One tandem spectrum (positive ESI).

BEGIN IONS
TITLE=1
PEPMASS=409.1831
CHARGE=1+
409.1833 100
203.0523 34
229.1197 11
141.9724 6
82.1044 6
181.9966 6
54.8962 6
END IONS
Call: Best ion formula, uncertain: C19H30NaO8+. Eluted at 2.4 min.
Annotated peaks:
- 203.0523 C6H12NaO6+
- 229.1197 C13H18NaO2+
- 409.1833 precursor

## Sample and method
Sample origin: Mus musculus
MS platform: Q Exactive
Treatment: vehicle (borate-buffered saline)
Latitude and longitude as deposited: 40.10 N, 107.25 W
Social defeat: no (home cage control)
Material: blood plasma
Strain: C57BL/6N
Time: day 64
Setting: chronic disruption of rhythms
Method: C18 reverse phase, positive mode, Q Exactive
Project: ONR Primary - plasma
